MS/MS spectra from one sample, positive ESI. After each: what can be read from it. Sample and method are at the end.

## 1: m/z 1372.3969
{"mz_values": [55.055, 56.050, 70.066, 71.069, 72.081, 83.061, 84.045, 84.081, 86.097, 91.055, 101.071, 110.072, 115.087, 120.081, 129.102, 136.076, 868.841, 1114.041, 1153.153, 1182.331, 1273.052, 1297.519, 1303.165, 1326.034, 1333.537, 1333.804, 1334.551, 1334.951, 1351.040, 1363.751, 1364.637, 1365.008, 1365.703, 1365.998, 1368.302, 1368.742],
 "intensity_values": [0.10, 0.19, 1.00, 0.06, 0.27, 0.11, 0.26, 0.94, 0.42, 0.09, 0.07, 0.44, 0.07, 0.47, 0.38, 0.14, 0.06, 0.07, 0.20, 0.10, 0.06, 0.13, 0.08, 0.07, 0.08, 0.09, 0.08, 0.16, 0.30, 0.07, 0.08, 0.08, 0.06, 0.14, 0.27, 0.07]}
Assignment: Low-mass fragments fit 136.076 C8H10NO+, 120.081 C8H10N+, 115.087 C5H11N2O+, 110.072 C5H8N3+, 101.071 C4H9N2O+, 91.055 C7H7+, 86.097 C5H12N+, 84.081 C5H10N+, 84.045 C4H6NO+, 83.061 C4H7N2+, 72.081 C4H10N+, 70.066 C4H8N+. Formula: undetermined. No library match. RT = 5.9 min

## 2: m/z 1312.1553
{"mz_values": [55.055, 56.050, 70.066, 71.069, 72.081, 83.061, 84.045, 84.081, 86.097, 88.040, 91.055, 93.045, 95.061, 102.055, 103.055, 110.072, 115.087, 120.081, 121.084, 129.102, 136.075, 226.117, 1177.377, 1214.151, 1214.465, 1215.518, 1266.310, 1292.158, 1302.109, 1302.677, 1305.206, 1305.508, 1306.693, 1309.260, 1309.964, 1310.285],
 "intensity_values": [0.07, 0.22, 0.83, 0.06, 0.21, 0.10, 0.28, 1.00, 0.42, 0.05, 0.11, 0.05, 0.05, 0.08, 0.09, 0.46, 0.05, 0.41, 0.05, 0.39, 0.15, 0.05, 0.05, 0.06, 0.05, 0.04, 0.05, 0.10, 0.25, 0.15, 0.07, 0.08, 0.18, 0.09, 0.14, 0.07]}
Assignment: Low-mass fragments fit 129.102 C6H13N2O+, 120.081 C8H10N+, 115.087 C5H11N2O+, 110.072 C5H8N3+, 103.055 C8H7+, 102.055 C4H8NO2+, 95.061 C5H7N2+, 91.055 C7H7+, 86.097 C5H12N+, 84.081 C5H10N+, 84.045 C4H6NO+, 83.061 C4H7N2+, 72.081 C4H10N+, 70.066 C4H8N+. Formula: undetermined. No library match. RT = 5.9 min

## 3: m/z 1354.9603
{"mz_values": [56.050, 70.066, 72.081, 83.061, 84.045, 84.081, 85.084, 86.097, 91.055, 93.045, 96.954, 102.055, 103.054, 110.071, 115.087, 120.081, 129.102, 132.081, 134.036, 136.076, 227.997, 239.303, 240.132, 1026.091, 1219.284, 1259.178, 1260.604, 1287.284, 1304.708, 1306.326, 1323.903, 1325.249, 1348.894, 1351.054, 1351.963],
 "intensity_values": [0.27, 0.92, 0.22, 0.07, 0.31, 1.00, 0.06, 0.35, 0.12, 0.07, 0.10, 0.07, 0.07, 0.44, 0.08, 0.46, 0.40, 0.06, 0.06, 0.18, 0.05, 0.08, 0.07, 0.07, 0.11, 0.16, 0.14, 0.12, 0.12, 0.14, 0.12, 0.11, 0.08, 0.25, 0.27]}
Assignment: Low-mass fragments fit 136.076 C8H10NO+, 132.081 C9H10N+, 129.102 C6H13N2O+, 120.081 C8H10N+, 115.087 C5H11N2O+, 110.071 C5H8N3+, 103.054 C8H7+, 102.055 C4H8NO2+, 93.045 C5H5N2+, 91.055 C7H7+, 86.097 C5H12N+, 84.081 C5H10N+, 84.045 C4H6NO+, 83.061 C4H7N2+, 72.081 C4H10N+, 70.066 C4H8N+. Formula: undetermined. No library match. RT = 5.9 min

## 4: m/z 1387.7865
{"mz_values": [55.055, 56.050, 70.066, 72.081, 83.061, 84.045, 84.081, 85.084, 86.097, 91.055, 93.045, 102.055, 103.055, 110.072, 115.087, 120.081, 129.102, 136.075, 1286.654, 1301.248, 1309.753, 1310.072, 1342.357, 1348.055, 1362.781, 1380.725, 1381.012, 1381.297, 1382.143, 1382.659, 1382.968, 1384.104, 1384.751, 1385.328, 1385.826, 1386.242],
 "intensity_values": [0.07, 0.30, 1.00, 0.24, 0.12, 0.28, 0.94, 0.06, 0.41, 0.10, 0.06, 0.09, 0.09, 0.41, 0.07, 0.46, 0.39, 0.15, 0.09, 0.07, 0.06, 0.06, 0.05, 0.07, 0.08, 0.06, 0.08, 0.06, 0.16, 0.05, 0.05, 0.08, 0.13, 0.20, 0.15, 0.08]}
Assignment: Low-mass fragments fit 129.102 C6H13N2O+, 120.081 C8H10N+, 115.087 C5H11N2O+, 110.072 C5H8N3+, 103.055 C8H7+, 102.055 C4H8NO2+, 93.045 C5H5N2+, 91.055 C7H7+, 86.097 C5H12N+, 84.081 C5H10N+, 84.045 C4H6NO+, 83.061 C4H7N2+, 72.081 C4H10N+, 70.066 C4H8N+. Formula: undetermined. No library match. RT = 5.9 min

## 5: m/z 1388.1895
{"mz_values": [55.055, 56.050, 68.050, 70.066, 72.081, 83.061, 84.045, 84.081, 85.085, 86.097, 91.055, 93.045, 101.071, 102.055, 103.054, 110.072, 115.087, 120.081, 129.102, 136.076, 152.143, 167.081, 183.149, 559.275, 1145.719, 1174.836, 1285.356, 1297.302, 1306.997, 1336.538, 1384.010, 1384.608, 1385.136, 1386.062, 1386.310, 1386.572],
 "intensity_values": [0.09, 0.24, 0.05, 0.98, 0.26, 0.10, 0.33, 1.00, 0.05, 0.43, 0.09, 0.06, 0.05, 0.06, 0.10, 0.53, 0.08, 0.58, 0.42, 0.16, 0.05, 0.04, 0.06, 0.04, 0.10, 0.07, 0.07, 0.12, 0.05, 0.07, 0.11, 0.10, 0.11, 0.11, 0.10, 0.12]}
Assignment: Low-mass fragments fit 129.102 C6H13N2O+, 120.081 C8H10N+, 115.087 C5H11N2O+, 110.072 C5H8N3+, 103.054 C8H7+, 102.055 C4H8NO2+, 93.045 C5H5N2+, 91.055 C7H7+, 86.097 C5H12N+, 84.081 C5H10N+, 84.045 C4H6NO+, 83.061 C4H7N2+, 72.081 C4H10N+, 70.066 C4H8N+. Formula: undetermined. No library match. RT = 5.9 min

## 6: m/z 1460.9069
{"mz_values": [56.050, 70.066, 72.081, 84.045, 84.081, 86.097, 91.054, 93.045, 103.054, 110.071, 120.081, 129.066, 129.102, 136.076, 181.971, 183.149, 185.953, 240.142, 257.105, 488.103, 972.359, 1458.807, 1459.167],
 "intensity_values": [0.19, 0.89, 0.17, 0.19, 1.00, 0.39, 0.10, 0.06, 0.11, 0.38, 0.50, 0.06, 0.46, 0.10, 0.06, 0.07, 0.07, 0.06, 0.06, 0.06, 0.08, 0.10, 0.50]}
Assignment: Low-mass fragments fit 136.076 C8H10NO+, 129.066 C5H9N2O2+, 120.081 C8H10N+, 110.071 C5H8N3+, 103.054 C8H7+, 93.045 C5H5N2+, 91.054 C7H7+, 86.097 C5H12N+, 84.081 C5H10N+, 84.045 C4H6NO+, 72.081 C4H10N+, 70.066 C4H8N+. Formula: undetermined. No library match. RT = 5.9 min

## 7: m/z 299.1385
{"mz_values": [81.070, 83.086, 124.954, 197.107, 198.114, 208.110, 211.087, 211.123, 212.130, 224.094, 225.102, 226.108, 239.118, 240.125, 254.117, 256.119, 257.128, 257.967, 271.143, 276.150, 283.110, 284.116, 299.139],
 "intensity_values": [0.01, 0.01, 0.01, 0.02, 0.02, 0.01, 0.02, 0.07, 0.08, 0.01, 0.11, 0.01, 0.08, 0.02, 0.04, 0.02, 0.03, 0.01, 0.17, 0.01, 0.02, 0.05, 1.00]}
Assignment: Ion C17H19N2O3+, likely [M+H]+ of C17H18N2O3; structure open. RT = 6.1 min

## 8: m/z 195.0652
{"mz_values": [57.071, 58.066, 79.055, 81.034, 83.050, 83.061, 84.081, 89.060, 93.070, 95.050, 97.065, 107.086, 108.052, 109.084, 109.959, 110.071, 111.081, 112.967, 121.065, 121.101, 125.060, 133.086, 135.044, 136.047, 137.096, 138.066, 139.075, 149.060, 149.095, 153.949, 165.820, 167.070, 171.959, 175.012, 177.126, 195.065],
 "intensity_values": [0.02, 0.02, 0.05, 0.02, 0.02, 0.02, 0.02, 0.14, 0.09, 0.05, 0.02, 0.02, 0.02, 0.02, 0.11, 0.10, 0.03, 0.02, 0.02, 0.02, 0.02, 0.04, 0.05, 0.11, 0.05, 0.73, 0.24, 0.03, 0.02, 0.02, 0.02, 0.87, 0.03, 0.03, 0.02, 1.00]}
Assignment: Composition C10H11O4+; not identified further. RT = 6.7 min

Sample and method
Organism: Homo sapiens
Study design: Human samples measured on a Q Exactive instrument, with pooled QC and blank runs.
This injection: method: Q Exactive
Dataset: data grenoble-08-06-2020-blabla
